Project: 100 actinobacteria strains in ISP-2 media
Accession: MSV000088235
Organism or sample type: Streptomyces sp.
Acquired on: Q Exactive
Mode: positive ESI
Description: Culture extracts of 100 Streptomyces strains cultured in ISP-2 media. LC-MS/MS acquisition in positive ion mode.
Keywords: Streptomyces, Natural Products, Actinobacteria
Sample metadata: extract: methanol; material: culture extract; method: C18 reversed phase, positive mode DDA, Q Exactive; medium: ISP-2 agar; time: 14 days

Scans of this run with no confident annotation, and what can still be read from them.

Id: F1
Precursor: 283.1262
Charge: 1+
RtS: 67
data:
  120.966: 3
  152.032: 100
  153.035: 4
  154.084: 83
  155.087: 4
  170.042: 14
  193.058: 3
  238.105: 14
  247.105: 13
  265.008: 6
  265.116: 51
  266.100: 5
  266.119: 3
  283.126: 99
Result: Tentatively gamma-Glutamylleucine, CC(C)CC(NC(=O)CCC(N)C(=O)O)C(=O)O or a related isomer (C11H20N2O5, [M+Na]+). Confidence 0.54.
Assigned peaks: 283.126: C11H20N2NaO5+ precursor; 266.100: C11H17NNaO5+ (NH3 lost); 265.116: C11H18N2NaO4+ (H2O lost); 238.105: C10H17NNaO4+ (CH3NO lost); 170.042: C5H9NNaO4+; 154.084: C6H13NNaO2+; 152.032: C5H7NNaO3+
Possible structures for C11H20N2O5 [M+Na]+ (probability): gamma-Glutamylleucine, CC(C)CC(NC(=O)CCC(N)C(=O)O)C(=O)O (0.15); gamma-Glu-Ile, CCC(C)C(NC(=O)CCC(N)C(=O)O)C(=O)O (0.05); other (0.80)

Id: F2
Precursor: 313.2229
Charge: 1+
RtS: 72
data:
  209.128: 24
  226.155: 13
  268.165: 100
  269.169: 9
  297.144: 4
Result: Precursor loses C2H7N to 268.165. Ranked ion formulas (unconfirmed): C15H29N4O3+ (63% of fragment height). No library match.

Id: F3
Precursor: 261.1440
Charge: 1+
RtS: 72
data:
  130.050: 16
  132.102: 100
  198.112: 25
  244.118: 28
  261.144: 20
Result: Tentatively gamma-Glutamylleucine, CC(C)CC(NC(=O)CCC(N)C(=O)O)C(=O)O or a related isomer (C11H20N2O5, [M+H]+). Confidence 0.67.
Assigned peaks: 261.144: C11H21N2O5+ precursor; 244.118: C11H18NO5+ (NH3 lost); 198.112: C10H16NO3+ (CH5NO2 lost); 132.102: C6H14NO2+; 130.050: C5H8NO3+
Possible structures for C11H20N2O5 [M+H]+ (probability): gamma-Glutamylleucine, CC(C)CC(NC(=O)CCC(N)C(=O)O)C(=O)O (0.67); gamma-Glu-Ile, CCC(C)C(NC(=O)CCC(N)C(=O)O)C(=O)O (0.09); other (0.24)

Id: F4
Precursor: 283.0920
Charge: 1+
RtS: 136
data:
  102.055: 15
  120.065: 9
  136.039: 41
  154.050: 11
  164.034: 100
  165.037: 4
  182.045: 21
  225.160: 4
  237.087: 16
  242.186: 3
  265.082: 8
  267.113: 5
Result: Tentatively N-(3-formamido-2-hydroxybenzoyl)-l-threonine, CC(O)C(NC(=O)c1cccc(NC=O)c1O)C(=O)O or a related isomer (C12H14N2O6, [M+H]+). Likely class: Benzene and substituted derivatives. Confidence 0.50.
Assigned peaks: 265.082: C12H13N2O5+ (H2O lost); 237.087: C11H13N2O4+ (CH2O2 lost); 182.045: C8H8NO4+; 164.034: C8H6NO3+; 154.050: C7H8NO3+; 136.039: C7H6NO2+; 120.065: C4H10NO3+; 102.055: C4H8NO2+
Possible structures for C12H14N2O6 [M+H]+ (probability): N-(3-formamido-2-hydroxybenzoyl)-l-threonine, CC(O)C(NC(=O)c1cccc(NC=O)c1O)C(=O)O (0.39); COC(=O)C(CO)NC(=O)c1cccc(NC=O)c1O (0.05); CC(OC(=O)c1cccc(NC=O)c1O)C(N)C(=O)O (in silico) (0.04); other (0.52)

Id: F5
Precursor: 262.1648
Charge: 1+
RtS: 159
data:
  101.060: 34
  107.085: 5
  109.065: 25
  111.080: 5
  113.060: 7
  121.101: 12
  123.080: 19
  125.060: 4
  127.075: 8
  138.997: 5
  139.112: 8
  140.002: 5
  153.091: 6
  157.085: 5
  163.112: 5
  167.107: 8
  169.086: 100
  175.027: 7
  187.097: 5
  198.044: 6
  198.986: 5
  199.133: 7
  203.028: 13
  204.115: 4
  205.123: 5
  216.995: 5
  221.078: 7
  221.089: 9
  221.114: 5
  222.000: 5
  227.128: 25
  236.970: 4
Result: Ion formula probably C12H24NO5+. Confidence 0.83.
Assigned peaks: 227.128: C12H19O4+ (H2O + NH3 lost); 199.133: C11H19O3+ (CH5NO2 lost); 187.097: C9H15O4+ (C3H9NO lost); 169.086: C9H13O3+ (C3H11NO2 lost); 167.107: C10H15O2+ (C2H9NO3 lost); 163.112: C11H15O+ (CH9NO4 lost); 157.085: C8H13O3+; 153.091: C9H13O2+; 139.112: C9H15O+; 127.075: C7H11O2+; 125.060: C7H9O2+; 123.080: C8H11O+; 121.101: C9H13+; 113.060: C6H9O2+; 111.080: C7H11O+; 109.065: C7H9O+; 107.085: C8H11+; 101.060: C5H9O2+

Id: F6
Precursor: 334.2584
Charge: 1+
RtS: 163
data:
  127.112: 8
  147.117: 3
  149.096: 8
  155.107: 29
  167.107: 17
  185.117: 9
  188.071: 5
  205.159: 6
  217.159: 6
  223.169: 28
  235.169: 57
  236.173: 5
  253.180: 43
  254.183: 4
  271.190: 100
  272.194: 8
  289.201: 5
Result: Likely formula C17H32O5 ([M+NH4]+, ion C17H36NO5+). Confidence 0.85.
Assigned peaks: 289.201: C15H29O5+ (C2H7N lost); 271.190: C15H27O4+ (C2H9NO lost); 253.180: C15H25O3+ (C2H11NO2 lost); 235.169: C15H23O2+ (C2H13NO3 lost); 223.169: C14H23O2+; 217.159: C15H21O+; 205.159: C14H21O+; 167.107: C10H15O2+; 155.107: C9H15O2+; 149.096: C10H13O+; 127.112: C8H15O+

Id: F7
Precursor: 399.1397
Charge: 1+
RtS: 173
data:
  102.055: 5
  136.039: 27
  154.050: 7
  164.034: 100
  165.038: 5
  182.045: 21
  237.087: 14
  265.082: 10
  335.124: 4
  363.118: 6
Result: Likely formula C17H22N2O9 ([M+H]+, ion C17H23N2O9+). Confidence 0.87.
Assigned peaks: 363.118: C17H19N2O7+ (2 H2O lost); 335.124: C16H19N2O6+ (CH2O2 + H2O lost); 265.082: C12H13N2O5+; 237.087: C11H13N2O4+; 182.045: C8H8NO4+; 164.034: C8H6NO3+; 154.050: C7H8NO3+; 136.039: C7H6NO2+; 102.055: C4H8NO2+

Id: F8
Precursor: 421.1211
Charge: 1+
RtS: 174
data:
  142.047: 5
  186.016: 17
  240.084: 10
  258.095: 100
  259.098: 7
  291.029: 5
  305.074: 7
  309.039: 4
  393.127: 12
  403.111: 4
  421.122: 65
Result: Likely formula C17H22N2O9 ([M+Na]+, ion C17H22N2NaO9+). Another ion of the same compound would help confirm this. Confidence 0.81.
Assigned peaks: 421.122: C17H22N2NaO9+ precursor; 393.127: C16H22N2NaO8+ (CO lost); 305.074: C12H14N2NaO6+; 258.095: C9H17NNaO6+; 240.084: C9H15NNaO5+; 186.016: C8H5NNaO3+; 142.047: C4H9NNaO3+

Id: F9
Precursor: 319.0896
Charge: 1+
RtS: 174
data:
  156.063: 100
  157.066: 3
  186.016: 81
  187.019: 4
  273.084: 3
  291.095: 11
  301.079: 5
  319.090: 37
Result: Tentatively COC(=O)C(NC(=O)c1cccc(NC=O)c1O)C(C)O (C13H16N2O6, [M+Na]+). Confidence 0.59.
Assigned peaks: 319.090: C13H16N2NaO6+ precursor; 301.079: C13H14N2NaO5+ (H2O lost); 291.095: C12H16N2NaO5+ (CO lost); 186.016: C8H5NNaO3+; 156.063: C5H11NNaO3+
Possible structures for C13H16N2O6 [M+Na]+ (probability): COC(=O)C(NC(=O)c1cccc(NC=O)c1O)C(C)O (0.59); other (0.41)

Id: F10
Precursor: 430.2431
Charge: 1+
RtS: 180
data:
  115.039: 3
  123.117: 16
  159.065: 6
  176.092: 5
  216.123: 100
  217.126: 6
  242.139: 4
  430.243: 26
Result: [M+H]+ of C21H35NO8, probably COC(=O)CCC(=O)OCCN1C(C)(C)CC(OC(=O)CCC(=O)OC)CC1(C)C. Confidence 0.77.
Assigned peaks: 430.243: C21H36NO8+ precursor; 216.123: C10H18NO4+; 176.092: C7H14NO4+; 159.065: C7H11O4+ (piece *CCOC(=O)CCC(=O)OC); 123.117: C9H15+
Possible structures for C21H35NO8 [M+H]+ (probability): COC(=O)CCC(=O)OCCN1C(C)(C)CC(OC(=O)CCC(=O)OC)CC1(C)C (0.77); other (0.23)

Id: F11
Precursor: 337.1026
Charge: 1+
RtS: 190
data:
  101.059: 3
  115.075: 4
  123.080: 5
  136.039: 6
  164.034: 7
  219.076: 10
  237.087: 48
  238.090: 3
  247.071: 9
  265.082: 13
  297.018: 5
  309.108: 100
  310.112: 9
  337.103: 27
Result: Ion formula probably C15H17N2O7+. Confidence 0.66.
Assigned peaks: 337.103: C15H17N2O7+ precursor; 309.108: C14H17N2O6+ (CO lost); 265.082: C12H13N2O5+ (C3H4O2 lost); 247.071: C12H11N2O4+ (C3H6O3 lost); 237.087: C11H13N2O4+; 219.076: C11H11N2O3+; 164.034: C8H6NO3+; 136.039: C7H6NO2+; 123.080: C8H11O+

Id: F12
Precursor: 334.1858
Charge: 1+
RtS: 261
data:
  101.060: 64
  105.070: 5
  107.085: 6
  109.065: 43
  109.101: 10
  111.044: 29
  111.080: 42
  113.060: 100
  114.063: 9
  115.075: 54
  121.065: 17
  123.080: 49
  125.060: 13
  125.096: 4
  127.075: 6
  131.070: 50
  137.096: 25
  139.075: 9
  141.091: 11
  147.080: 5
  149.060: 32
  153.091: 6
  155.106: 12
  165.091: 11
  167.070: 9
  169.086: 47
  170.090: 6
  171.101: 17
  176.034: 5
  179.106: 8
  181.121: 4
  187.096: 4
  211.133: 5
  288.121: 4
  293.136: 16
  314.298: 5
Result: Likely formula C15H24O7 ([M+NH4]+, ion C15H28NO7+). Confidence 0.87.
Assigned peaks: 211.133: C12H19O3+; 187.096: C9H15O4+; 181.121: C11H17O2+; 179.106: C11H15O2+; 176.034: C9H6NO3+; 171.101: C9H15O3+; 169.086: C9H13O3+; 167.070: C9H11O3+; 165.091: C10H13O2+; 155.106: C9H15O2+; 153.091: C9H13O2+; 149.060: C9H9O2+; 147.080: C10H11O+; 141.091: C8H13O2+; 139.075: C8H11O2+; 137.096: C9H13O+; 131.070: C6H11O3+; 127.075: C7H11O2+; 125.096: C8H13O+; 125.060: C7H9O2+; 123.080: C8H11O+; 121.065: C8H9O+; 115.075: C6H11O2+; 113.060: C6H9O2+; 111.080: C7H11O+; 111.044: C6H7O2+; 109.101: C8H13+; 109.065: C7H9O+; 107.085: C8H11+; 105.070: C8H9+; 101.060: C5H9O2+

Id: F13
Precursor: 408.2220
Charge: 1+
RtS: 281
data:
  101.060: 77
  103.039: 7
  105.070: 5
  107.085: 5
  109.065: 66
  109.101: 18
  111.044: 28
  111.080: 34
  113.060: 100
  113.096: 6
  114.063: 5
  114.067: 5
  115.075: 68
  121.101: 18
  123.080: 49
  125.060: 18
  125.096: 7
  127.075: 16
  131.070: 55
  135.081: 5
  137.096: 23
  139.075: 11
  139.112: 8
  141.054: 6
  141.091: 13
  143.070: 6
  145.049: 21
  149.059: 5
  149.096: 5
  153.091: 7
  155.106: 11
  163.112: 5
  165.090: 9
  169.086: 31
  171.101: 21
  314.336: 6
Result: Likely formula C18H30O9 ([M+NH4]+, ion C18H34NO9+). Confidence 0.76.
Assigned peaks: 171.101: C9H15O3+; 169.086: C9H13O3+; 165.090: C10H13O2+; 163.112: C11H15O+; 155.106: C9H15O2+; 153.091: C9H13O2+; 149.096: C10H13O+; 149.059: C9H9O2+; 145.049: C6H9O4+; 143.070: C7H11O3+; 141.091: C8H13O2+; 141.054: C7H9O3+; 139.112: C9H15O+; 139.075: C8H11O2+; 137.096: C9H13O+; 135.081: C9H11O+; 131.070: C6H11O3+; 127.075: C7H11O2+; 125.096: C8H13O+; 125.060: C7H9O2+; 123.080: C8H11O+; 121.101: C9H13+; 115.075: C6H11O2+; 113.096: C7H13O+; 113.060: C6H9O2+; 111.080: C7H11O+; 111.044: C6H7O2+; 109.101: C8H13+; 109.065: C7H9O+; 107.085: C8H11+; 105.070: C8H9+; 103.039: C4H7O3+; 101.060: C5H9O2+

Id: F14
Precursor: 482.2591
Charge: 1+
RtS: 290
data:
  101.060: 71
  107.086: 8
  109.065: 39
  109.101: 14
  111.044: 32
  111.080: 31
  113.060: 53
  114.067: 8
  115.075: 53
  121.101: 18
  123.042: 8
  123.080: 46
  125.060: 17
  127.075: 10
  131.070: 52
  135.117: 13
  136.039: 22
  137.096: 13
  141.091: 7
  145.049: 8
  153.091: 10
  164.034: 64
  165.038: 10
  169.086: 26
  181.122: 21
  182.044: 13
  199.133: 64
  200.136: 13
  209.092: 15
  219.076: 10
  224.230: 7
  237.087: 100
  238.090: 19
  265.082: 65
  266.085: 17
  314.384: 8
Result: Ion formula probably C21H40NO11+. This spectrum alone may not be enough to confirm it. Confidence 0.55.
Assigned peaks: 199.133: C11H19O3+; 182.044: C8H8NO4+; 181.122: C11H17O2+; 169.086: C9H13O3+; 164.034: C8H6NO3+; 153.091: C9H13O2+; 145.049: C6H9O4+; 141.091: C8H13O2+; 137.096: C9H13O+; 135.117: C10H15+; 131.070: C6H11O3+; 127.075: C7H11O2+; 125.060: C7H9O2+; 123.080: C8H11O+; 121.101: C9H13+; 115.075: C6H11O2+; 113.060: C6H9O2+; 111.080: C7H11O+; 111.044: C6H7O2+; 109.101: C8H13+; 109.065: C7H9O+; 107.086: C8H11+; 101.060: C5H9O2+

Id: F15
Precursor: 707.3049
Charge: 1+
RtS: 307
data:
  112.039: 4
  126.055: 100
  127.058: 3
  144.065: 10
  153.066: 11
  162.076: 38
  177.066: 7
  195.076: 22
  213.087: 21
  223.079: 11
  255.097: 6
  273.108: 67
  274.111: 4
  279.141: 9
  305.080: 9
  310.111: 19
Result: By mass alone: 144.065 C6H10NO3+. Ranked ion formulas (unconfirmed): C31H51N2O14S+ (100% of fragment height); C26H51N4O16S+ (100% of fragment height). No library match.

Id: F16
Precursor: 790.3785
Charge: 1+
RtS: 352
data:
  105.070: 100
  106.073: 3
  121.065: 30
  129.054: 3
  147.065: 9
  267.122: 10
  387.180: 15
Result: Likely formula C22H26O6 ([2M+NH4]+, ion C44H56NO12+). Another ion of the same compound would help confirm this. Confidence 0.89.
Assigned peaks: 387.180: C22H27O6+; 267.122: C14H19O5+; 147.065: C6H11O4+; 121.065: C8H9O+; 105.070: C8H9+
